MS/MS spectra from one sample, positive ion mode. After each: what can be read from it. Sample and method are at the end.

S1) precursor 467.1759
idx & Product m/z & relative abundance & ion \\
1 & 85.029 & 101 & C4H5O2+ \\
2 & 97.028 & 108 & C5H5O2+ \\
3 & 99.044 & 118 & C5H7O2+ \\
4 & 103.039 & 116 & C4H7O3+ \\
5 & 109.028 & 293 & C6H5O2+ \\
6 & 127.039 & 1000 & C6H7O3+ \\
7 & 128.042 & 92 &  \\
8 & 129.019 & 60 & C5H5O4+ \\
9 & 137.096 & 109 & C9H13O+ \\
10 & 145.049 & 234 & C6H9O4+ \\
11 & 147.027 & 44 &  \\
12 & 187.059 & 45 &  \\
13 & 213.040 & 110 & C9H9O6+ \\
14 & 223.133 & 162 & C13H19O3+ \\
15 & 231.051 & 154 & C9H11O7+ \\
16 & 273.060 & 42 & C11H13O8+ \\
17 & 344.084 & 55 &  \\
Which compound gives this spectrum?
Ion C19H31O13+, likely [M+H]+ of C19H30O13; structure open. Confidence 0.86. Eluted at 232 s.

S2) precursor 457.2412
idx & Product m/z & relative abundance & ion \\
1 & 127.039 & 55 & C6H7O3+ \\
2 & 189.127 & 70 & C13H17O+ \\
3 & 203.050 & 71 &  \\
4 & 277.176 & 139 &  \\
5 & 279.192 & 146 & C15H28NaO3+ \\
6 & 289.054 & 64 &  \\
7 & 295.151 & 253 & C14H24NaO5+ \\
8 & 296.159 & 62 &  \\
9 & 297.167 & 462 & C14H26NaO5+ \\
10 & 298.170 & 85 &  \\
11 & 373.181 & 78 &  \\
12 & 411.159 & 60 &  \\
13 & 413.181 & 116 &  \\
14 & 415.193 & 252 & C18H32NaO9+ (C3H6 lost) \\
15 & 416.193 & 63 &  \\
16 & 455.154 & 71 &  \\
17 & 455.227 & 150 &  \\
18 & 457.241 & 1000 & C21H38NaO9+ precursor \\
Identity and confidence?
Best ion formula, uncertain: C21H38NaO9+. Confidence 0.54. Eluted at 219 s.

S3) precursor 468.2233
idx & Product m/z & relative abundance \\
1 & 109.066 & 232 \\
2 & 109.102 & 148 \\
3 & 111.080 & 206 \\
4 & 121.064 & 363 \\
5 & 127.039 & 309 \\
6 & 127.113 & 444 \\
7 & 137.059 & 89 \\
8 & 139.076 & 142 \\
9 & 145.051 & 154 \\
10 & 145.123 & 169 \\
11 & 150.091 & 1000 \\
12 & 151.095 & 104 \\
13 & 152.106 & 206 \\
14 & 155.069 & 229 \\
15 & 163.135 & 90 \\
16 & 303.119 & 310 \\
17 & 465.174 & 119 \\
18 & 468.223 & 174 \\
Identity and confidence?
Small ions: 150.091 C9H12NO+, 145.123 C8H17O2+, 145.051 C7H5N4+, 139.076 C8H11O2+, 127.039 C6H7O3+, 109.102 C8H13+. Eluted at 189 s.

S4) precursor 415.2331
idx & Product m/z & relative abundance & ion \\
1 & 109.028 & 152 & C6H5O2+ \\
2 & 109.065 & 181 & C7H9O+ \\
3 & 121.065 & 219 & C8H9O+ \\
4 & 121.101 & 248 & C9H13+ \\
5 & 123.117 & 111 & C9H15+ \\
6 & 127.039 & 240 & C6H7O3+ \\
7 & 139.112 & 106 & C9H15O+ \\
8 & 149.096 & 1000 & C10H13O+ \\
9 & 150.099 & 125 &  \\
10 & 151.111 & 111 & C10H15O+ \\
11 & 167.106 & 428 & C10H15O2+ \\
12 & 169.122 & 580 & C10H17O2+ \\
13 & 177.127 & 708 & C12H17O+ \\
14 & 178.131 & 106 &  \\
15 & 217.159 & 116 & C15H21O+ \\
16 & 235.170 & 843 & C15H23O2+ \\
17 & 236.173 & 129 &  \\
18 & 253.180 & 141 & C15H25O3+ \\
Identity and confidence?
Ion C21H35O8+, likely [M+H]+ of C21H34O8; structure open. Confidence 0.76. Eluted at 223 s.
Chance of each structure for C21H34O8 [M+H]+: CC1=C2CC(C(C)(C)O)C(OC3OC(CO)C(O)C(O)C3O)CC(C)C2CC1=O (0.21); other (0.79)

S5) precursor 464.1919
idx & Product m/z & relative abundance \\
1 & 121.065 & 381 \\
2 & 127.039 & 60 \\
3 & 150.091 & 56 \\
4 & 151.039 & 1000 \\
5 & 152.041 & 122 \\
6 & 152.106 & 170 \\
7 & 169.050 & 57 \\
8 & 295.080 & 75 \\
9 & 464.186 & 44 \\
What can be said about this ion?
Small ions: 150.091 C9H12NO+, 127.039 C6H7O3+, 121.065 C8H9O+. Eluted at 199 s.

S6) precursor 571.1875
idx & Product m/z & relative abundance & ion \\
1 & 85.029 & 157 & C4H5O2+ \\
2 & 87.008 & 98 & C3H3O3+ \\
3 & 97.029 & 170 & C5H5O2+ \\
4 & 105.019 & 301 & C3H5O4+ \\
5 & 109.028 & 261 & C6H5O2+ \\
6 & 127.039 & 1000 & C6H7O3+ \\
7 & 128.042 & 104 &  \\
8 & 145.049 & 432 & C6H9O4+ \\
9 & 147.029 & 67 & C5H7O5+ \\
10 & 159.029 & 173 & C6H7O5+ \\
11 & 187.060 & 59 & C8H11O5+ \\
12 & 189.039 & 196 & C7H9O6+ \\
13 & 206.082 & 267 &  \\
14 & 213.038 & 134 &  \\
15 & 231.050 & 359 & C9H11O7+ \\
16 & 249.060 & 109 & C9H13O8+ \\
17 & 252.086 & 150 &  \\
18 & 273.062 & 124 &  \\
Identity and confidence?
Best ion formula, uncertain: C22H35O17+. Confidence 0.79. Eluted at 197 s.

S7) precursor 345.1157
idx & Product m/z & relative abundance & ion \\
1 & 98.975 & 36 &  \\
2 & 116.987 & 36 &  \\
3 & 121.102 & 31 & C9H13+ \\
4 & 134.996 & 32 &  \\
5 & 149.093 & 49 & C8H14NaO+ \\
6 & 167.107 & 84 & C10H15O2+ \\
7 & 170.996 & 35 &  \\
8 & 173.013 & 32 &  \\
9 & 177.006 & 32 &  \\
10 & 219.018 & 37 &  \\
11 & 237.026 & 55 &  \\
12 & 259.115 & 92 & C10H20NaO6+ (C3H2O3 lost) \\
13 & 271.043 & 71 & C9H12NaO8+ (C4H10O lost) \\
14 & 293.092 & 102 &  \\
15 & 294.089 & 52 &  \\
16 & 301.126 & 300 & C12H22NaO7+ (CO2 lost) \\
17 & 312.100 & 34 &  \\
18 & 345.116 & 1000 & C13H22NaO9+ precursor \\
What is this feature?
Best ion formula, uncertain: C13H22NaO9+. Confidence 0.75. Eluted at 196 s.

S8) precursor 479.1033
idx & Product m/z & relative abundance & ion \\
1 & 85.029 & 134 & C4H5O2+ \\
2 & 87.010 & 145 &  \\
3 & 97.028 & 87 & C5H5O2+ \\
4 & 99.044 & 183 & C5H7O2+ \\
5 & 109.028 & 451 & C6H5O2+ \\
6 & 127.039 & 1000 & C6H7O3+ \\
7 & 128.044 & 83 &  \\
8 & 129.016 & 79 &  \\
9 & 145.050 & 166 & C6H9O4+ \\
10 & 169.050 & 91 & C8H9O4+ \\
11 & 187.060 & 93 & C8H11O5+ \\
12 & 189.040 & 120 & C7H9O6+ \\
13 & 213.039 & 173 & C9H9O6+ \\
14 & 231.050 & 164 & C9H11O7+ \\
15 & 251.087 & 93 &  \\
16 & 316.082 & 83 &  \\
17 & 461.091 & 96 & C18H21O14+ (H2O lost) \\
18 & 477.231 & 200 &  \\
What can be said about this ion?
Ion C18H23O15+, likely [M+H]+ of C18H22O15; structure open. Confidence 0.72. Eluted at 206 s.

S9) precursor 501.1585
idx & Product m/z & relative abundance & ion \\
1 & 127.038 & 188 & C6H7O3+ \\
2 & 133.101 & 121 & C10H13+ \\
3 & 137.060 & 225 & C8H9O2+ \\
4 & 177.055 & 151 & C10H9O3+ \\
5 & 185.043 & 235 &  \\
6 & 251.106 & 139 & C17H15O2+ \\
7 & 327.106 & 172 & C15H19O8+ \\
8 & 329.083 & 162 & C12H18NaO9+ \\
9 & 347.090 & 122 &  \\
10 & 371.096 & 113 &  \\
11 & 387.090 & 219 & C14H20NaO11+ \\
12 & 389.105 & 498 & C14H22NaO11+ \\
13 & 390.109 & 113 &  \\
14 & 431.078 & 185 & C15H20NaO13+ (C5H10 lost) \\
15 & 433.098 & 427 &  \\
16 & 434.098 & 114 &  \\
17 & 457.170 & 495 & C19H30NaO11+ (CO2 lost) \\
18 & 501.159 & 1000 & C20H30NaO13+ precursor \\
What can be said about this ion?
Ion C20H30NaO13+, likely [M+Na]+ of C20H30O13; structure open. Confidence 0.85. Eluted at 228 s.

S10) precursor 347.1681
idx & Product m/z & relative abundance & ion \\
1 & 93.071 & 44 & C7H9+ \\
2 & 95.085 & 31 & C7H11+ \\
3 & 105.073 & 38 & C5H13S+ \\
4 & 107.085 & 28 & C8H11+ \\
5 & 111.046 & 47 &  \\
6 & 121.100 & 112 & C9H13+ \\
7 & 135.114 & 33 &  \\
8 & 147.113 & 26 &  \\
9 & 149.094 & 31 &  \\
10 & 165.094 & 24 & C7H17O2S+ \\
11 & 167.103 & 65 &  \\
12 & 347.168 & 1000 & C20H27O3S+ precursor \\
Which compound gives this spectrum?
Best ion formula, uncertain: C20H27O3S+. Confidence 0.50. Eluted at 213 s.
Chance of each structure for C20H26O3S [M+H]+: CC1(C)CCCC2=C1CC(=O)C(S(=O)(=O)c1ccccc1)CCC2 (0.11); other (0.89)

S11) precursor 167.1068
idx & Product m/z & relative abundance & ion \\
1 & 77.039 & 198 & C6H5+ (C4H10O2 lost) \\
2 & 79.055 & 206 &  \\
3 & 81.072 & 94 &  \\
4 & 91.055 & 869 & C7H7+ (C3H8O2 lost) \\
5 & 92.057 & 60 &  \\
6 & 93.070 & 1000 & C7H9+ (C3H6O2 lost) \\
7 & 95.050 & 426 & C6H7O+ (C4H8O lost) \\
8 & 95.085 & 76 & C7H11+ (C3H4O2 lost) \\
9 & 103.054 & 119 & C8H7+ (C2H8O2 lost) \\
10 & 105.045 & 890 &  \\
11 & 105.070 & 568 & C8H9+ (C2H6O2 lost) \\
12 & 106.078 & 141 & C8H10+• \\
13 & 107.087 & 53 &  \\
14 & 111.080 & 274 & C7H11O+ (C3H4O lost) \\
15 & 119.085 & 147 & C9H11+ (CH4O2 lost) \\
16 & 121.101 & 520 & C9H13+ (CH2O2 lost) \\
17 & 122.106 & 55 &  \\
18 & 133.076 & 84 &  \\
Best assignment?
Ion C10H15O2+, likely [M+H]+ of C10H14O2; structure open. Confidence 0.72. Eluted at 211 s.
Chance of each structure for C10H14O2 [M+H]+: Mintlactone, CC1=C2CCC(C)CC2OC1=O (0.09); Rotundifolone, CC(C)=C1CCC2(C)OC2C1=O (0.05); other (0.86)

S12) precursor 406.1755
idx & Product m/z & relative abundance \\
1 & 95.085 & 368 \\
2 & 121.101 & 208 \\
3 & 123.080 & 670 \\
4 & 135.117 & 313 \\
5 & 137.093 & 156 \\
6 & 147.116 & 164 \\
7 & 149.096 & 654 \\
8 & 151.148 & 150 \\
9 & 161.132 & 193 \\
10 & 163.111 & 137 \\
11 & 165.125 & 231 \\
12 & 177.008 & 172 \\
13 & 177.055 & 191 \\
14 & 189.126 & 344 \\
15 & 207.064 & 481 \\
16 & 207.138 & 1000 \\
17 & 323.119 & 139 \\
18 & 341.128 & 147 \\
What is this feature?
Candidate ion formulas, none certain: C23H24N3O4+ (84% of fragment height). Small ions: 161.132 C12H17+, 151.148 C11H19+, 149.096 C10H13O+, 135.117 C10H15+, 123.080 C8H11O+, 121.101 C9H13+, 95.085 C7H11+. Eluted at 194 s.

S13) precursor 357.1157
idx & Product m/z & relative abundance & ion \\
1 & 109.028 & 42 & C6H5O2+ \\
2 & 133.067 & 59 &  \\
3 & 203.054 & 58 &  \\
4 & 227.052 & 42 & C8H12NaO6+ \\
5 & 243.048 & 151 & C8H12NaO7+ \\
6 & 245.063 & 169 & C8H14NaO7+ \\
7 & 287.039 & 555 &  \\
8 & 288.041 & 48 &  \\
9 & 289.052 & 1000 & C9H14NaO9+ (C5H8 lost) \\
10 & 290.055 & 85 &  \\
11 & 313.126 & 88 & C13H22NaO7+ (CO2 lost) \\
12 & 357.116 & 406 & C14H22NaO9+ precursor \\
Identity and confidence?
Best ion formula, uncertain: C14H22NaO9+. Another ion of the same compound would help confirm this. Confidence 0.62. Eluted at 190 s.

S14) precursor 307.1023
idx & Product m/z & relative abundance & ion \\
1 & 85.029 & 259 & C4H5O2+ \\
2 & 97.028 & 275 & C5H5O2+ \\
3 & 98.976 & 73 &  \\
4 & 99.044 & 588 & C5H7O2+ \\
5 & 103.039 & 352 & C4H7O3+ \\
6 & 109.029 & 219 & C6H5O2+ \\
7 & 127.038 & 1000 & C6H7O3+ \\
8 & 128.043 & 91 &  \\
9 & 145.051 & 185 &  \\
10 & 158.995 & 48 &  \\
11 & 177.006 & 57 &  \\
Best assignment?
Best ion formula, uncertain: C12H19O9+. The call may need more than this one scan. Confidence 0.78. Eluted at 207 s.
Chance of each structure: CC(O)(CC(=O)O)CC(=O)OCC1OC(O)C(O)C(O)C1O as [M+H-H2O]+ (0.28); OCC1=CC(O)C(O)C(OC2C(CO)OC(O)C(O)C2O)O1 as [M+H-H2O]+ (0.03); CC(=O)OCC1OC(OC2COC(=O)C2)C(O)C(O)C1O as [M+H]+ (in silico) (0.03); other (0.66)

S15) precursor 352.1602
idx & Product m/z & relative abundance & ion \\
1 & 85.029 & 378 & C4H5O2+ \\
2 & 87.008 & 157 & C3H3O3+ \\
3 & 97.028 & 265 & C5H5O2+ \\
4 & 105.018 & 273 & C3H5O4+ \\
5 & 109.028 & 393 & C6H5O2+ \\
6 & 127.039 & 863 & C6H7O3+ \\
7 & 129.018 & 138 & C5H5O4+ \\
8 & 145.049 & 665 & C6H9O4+ \\
9 & 158.997 & 423 &  \\
10 & 159.030 & 622 & C6H7O5+ \\
11 & 169.121 & 226 &  \\
12 & 177.008 & 310 &  \\
13 & 191.024 & 219 &  \\
14 & 219.017 & 226 &  \\
15 & 231.050 & 279 &  \\
16 & 237.027 & 339 &  \\
17 & 305.090 & 1000 &  \\
18 & 347.103 & 245 &  \\
Identity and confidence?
Ion C14H26NO9+, likely [M+NH4]+ of C14H22O9; structure open. Confidence 0.95. Eluted at 206 s.

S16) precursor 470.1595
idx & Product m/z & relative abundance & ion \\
1 & 95.086 & 305 & C7H11+ \\
2 & 113.060 & 102 & C6H9O2+ \\
3 & 119.085 & 118 & C9H11+ \\
4 & 123.080 & 553 & C8H11O+ \\
5 & 131.049 & 1000 & C9H7O+ \\
6 & 132.052 & 132 &  \\
7 & 135.117 & 221 & C10H15+ \\
8 & 149.096 & 394 & C10H13O+ \\
9 & 161.132 & 149 & C12H17+ \\
10 & 162.021 & 102 & C5H8NO3S+ \\
11 & 163.076 & 239 & C10H11O2+ \\
12 & 165.128 & 131 & C11H17O+ \\
13 & 179.049 & 146 &  \\
14 & 189.127 & 208 & C13H17O+ \\
15 & 191.081 & 218 & C10H11N2O2+ \\
16 & 207.138 & 733 & C13H19O2+ \\
17 & 307.128 & 114 & C15H19N2O5+ \\
18 & 308.090 & 104 & C10H18N3O6S+ \\
Annotation?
Ion C20H28N3O8S+, likely [M+H]+ of C20H27N3O8S; structure open. Likely class: Carboxylic acids and derivatives. This scan alone may not settle the call. Confidence 0.87. Eluted at 213 s.
Chance of each structure for C20H27N3O8S [M+H]+: COc1cc(C=CCSCC(NC(=O)CCC(N)C(=O)O)C(=O)NCC(=O)O)ccc1O (0.19); COc1cc(C=CCNC(CCC(=O)NC(CS)C(=O)NCC(=O)O)C(=O)O)ccc1O (in silico) (0.04); other (0.77)

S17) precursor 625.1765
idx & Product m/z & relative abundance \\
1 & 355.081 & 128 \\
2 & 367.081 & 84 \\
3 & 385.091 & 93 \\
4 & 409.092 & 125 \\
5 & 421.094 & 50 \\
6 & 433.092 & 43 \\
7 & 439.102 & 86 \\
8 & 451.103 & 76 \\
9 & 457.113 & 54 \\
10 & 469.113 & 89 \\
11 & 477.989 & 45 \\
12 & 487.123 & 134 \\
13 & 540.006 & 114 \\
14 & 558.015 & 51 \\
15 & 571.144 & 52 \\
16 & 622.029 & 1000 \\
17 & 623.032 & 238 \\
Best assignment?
Ion formula C28H33O16+; adduct and structure open. Much of the strong signal is not assigned to this ion. Eluted at 208 s.

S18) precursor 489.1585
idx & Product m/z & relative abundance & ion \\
1 & 127.040 & 130 &  \\
2 & 137.095 & 93 &  \\
3 & 145.053 & 77 &  \\
4 & 179.104 & 70 & C9H16NaO2+ \\
5 & 185.041 & 185 & C6H10NaO5+ \\
6 & 207.140 & 77 &  \\
7 & 223.132 & 147 &  \\
8 & 283.116 & 86 & C12H20NaO6+ \\
9 & 301.122 & 128 &  \\
10 & 383.167 & 372 & C17H28NaO8+ \\
11 & 384.172 & 84 &  \\
12 & 385.146 & 154 & C16H26NaO9+ \\
13 & 403.160 & 188 & C18H27O10+ (CH3NaO3 lost) \\
14 & 427.158 & 154 & C18H28NaO10+ (CH2O3 lost) \\
15 & 445.167 & 901 & C18H30NaO11+ (CO2 lost) \\
16 & 446.172 & 227 &  \\
17 & 487.248 & 314 &  \\
18 & 489.157 & 1000 & C19H30NaO13+ precursor \\
What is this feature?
Ion C19H30NaO13+, likely [M+Na]+ of C19H30O13; structure open. Another ion of the same compound would help confirm this. Confidence 0.81. Eluted at 232 s.

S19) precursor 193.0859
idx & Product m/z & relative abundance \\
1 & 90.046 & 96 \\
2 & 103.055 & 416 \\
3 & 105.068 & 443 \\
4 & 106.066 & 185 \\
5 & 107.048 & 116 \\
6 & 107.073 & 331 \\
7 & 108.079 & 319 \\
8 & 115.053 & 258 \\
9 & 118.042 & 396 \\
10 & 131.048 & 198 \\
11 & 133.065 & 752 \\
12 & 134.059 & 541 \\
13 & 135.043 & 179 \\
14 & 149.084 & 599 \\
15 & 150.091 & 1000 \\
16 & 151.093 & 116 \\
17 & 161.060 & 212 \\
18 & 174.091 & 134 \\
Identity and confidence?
Ion formula C11H13O3+; adduct and structure open. Eluted at 163 s.

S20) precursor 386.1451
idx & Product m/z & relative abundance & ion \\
1 & 105.017 & 51 & C3H5O4+ \\
2 & 119.048 & 94 &  \\
3 & 120.081 & 754 & C8H10N+ \\
4 & 121.085 & 44 &  \\
5 & 127.040 & 104 & C6H7O3+ \\
6 & 145.028 & 81 & C9H5O2+ \\
7 & 147.044 & 184 & C9H7O2+ \\
8 & 175.039 & 597 & C10H7O3+ \\
9 & 176.041 & 43 &  \\
10 & 177.054 & 239 & C10H9O3+ \\
11 & 179.072 & 52 &  \\
12 & 207.065 & 1000 & C11H11O4+ \\
13 & 208.071 & 103 &  \\
14 & 227.128 & 49 & C12H19O4+ \\
15 & 303.144 & 100 & C14H23O7+ (C3HNO2 lost) \\
16 & 345.152 & 403 &  \\
Which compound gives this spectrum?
Best ion formula, uncertain: C17H24NO9+. Confidence 0.60. Eluted at 176 s.

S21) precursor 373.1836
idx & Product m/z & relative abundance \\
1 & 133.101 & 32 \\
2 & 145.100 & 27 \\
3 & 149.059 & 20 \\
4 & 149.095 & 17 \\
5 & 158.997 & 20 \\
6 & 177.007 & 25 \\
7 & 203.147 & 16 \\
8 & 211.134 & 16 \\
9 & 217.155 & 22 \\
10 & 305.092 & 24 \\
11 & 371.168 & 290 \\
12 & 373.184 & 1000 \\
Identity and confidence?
Small ions: 145.100 C11H13+, 133.101 C10H13+. Eluted at 191 s.

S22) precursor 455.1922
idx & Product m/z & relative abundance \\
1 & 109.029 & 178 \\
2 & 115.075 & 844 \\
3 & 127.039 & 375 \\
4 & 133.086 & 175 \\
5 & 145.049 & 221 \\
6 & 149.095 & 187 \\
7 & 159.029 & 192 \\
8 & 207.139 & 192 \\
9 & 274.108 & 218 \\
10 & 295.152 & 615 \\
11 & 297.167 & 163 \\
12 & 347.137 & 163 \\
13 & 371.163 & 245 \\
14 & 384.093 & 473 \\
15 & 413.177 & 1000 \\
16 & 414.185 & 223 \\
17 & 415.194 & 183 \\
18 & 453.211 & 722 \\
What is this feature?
Best ion formula, uncertain: C22H31O10+. Another ion of the same compound would help confirm this. Eluted at 225 s.

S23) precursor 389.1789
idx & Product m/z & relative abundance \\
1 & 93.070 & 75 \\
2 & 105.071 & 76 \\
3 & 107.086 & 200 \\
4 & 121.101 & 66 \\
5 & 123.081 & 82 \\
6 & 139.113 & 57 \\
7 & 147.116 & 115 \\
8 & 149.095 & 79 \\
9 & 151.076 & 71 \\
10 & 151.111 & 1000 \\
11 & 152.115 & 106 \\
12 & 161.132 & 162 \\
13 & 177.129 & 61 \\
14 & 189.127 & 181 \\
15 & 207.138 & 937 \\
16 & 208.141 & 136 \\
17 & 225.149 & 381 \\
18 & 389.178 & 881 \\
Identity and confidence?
Small ions: 161.132 C12H17+, 151.111 C10H15O+, 151.076 C9H11O2+, 147.116 C11H15+, 123.081 C8H11O+, 121.101 C9H13+, 107.086 C8H11+, 93.070 C7H9+. Eluted at 221 s.

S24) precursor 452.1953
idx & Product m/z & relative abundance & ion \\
1 & 105.069 & 274 & C8H9+ \\
2 & 115.021 & 92 & C5H7OS+ \\
3 & 122.028 & 90 & C3H8NO2S+ \\
4 & 127.040 & 56 &  \\
5 & 131.085 & 87 & C10H11+ \\
6 & 133.032 & 59 & C5H9O2S+ \\
7 & 133.101 & 1000 & C10H13+ \\
8 & 134.104 & 101 &  \\
9 & 145.031 & 99 & C6H9O2S+ \\
10 & 160.042 & 496 & C6H10NO2S+ \\
11 & 161.027 & 129 & C6H9O3S+ \\
12 & 162.057 & 54 &  \\
13 & 165.073 & 258 & C10H13S+ \\
14 & 167.089 & 84 & C10H15S+ \\
15 & 178.054 & 277 & C6H12NO3S+ \\
16 & 254.121 & 357 & C13H20NO2S+ \\
17 & 255.125 & 84 &  \\
18 & 272.132 & 230 & C13H22NO3S+ \\
Best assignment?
Best ion formula, uncertain: C19H34NO9S+. Confidence 0.69. Eluted at 185 s.

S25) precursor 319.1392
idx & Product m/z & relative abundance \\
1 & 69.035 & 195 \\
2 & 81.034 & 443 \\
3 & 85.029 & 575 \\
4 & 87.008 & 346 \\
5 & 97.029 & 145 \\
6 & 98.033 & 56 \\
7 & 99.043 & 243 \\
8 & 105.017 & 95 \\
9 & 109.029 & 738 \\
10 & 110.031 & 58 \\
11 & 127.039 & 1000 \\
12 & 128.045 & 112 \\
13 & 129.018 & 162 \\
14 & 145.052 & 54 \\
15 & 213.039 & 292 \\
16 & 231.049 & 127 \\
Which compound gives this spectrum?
Small ions: 127.039 C6H7O3+, 109.029 C6H5O2+, 87.008 C3H3O3+, 81.034 C5H5O+. Eluted at 229 s.

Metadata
Source given for the study: food metagenome
Mass spectrometer: maXis
Preparation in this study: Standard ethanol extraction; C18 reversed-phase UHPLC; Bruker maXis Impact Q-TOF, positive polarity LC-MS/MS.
Sample: method: C18 RP-UHPLC, positive mode, maXis Impact; material: orange; extract: ethanol
Study: GFOP - Food - Plate12 fruit vegetable
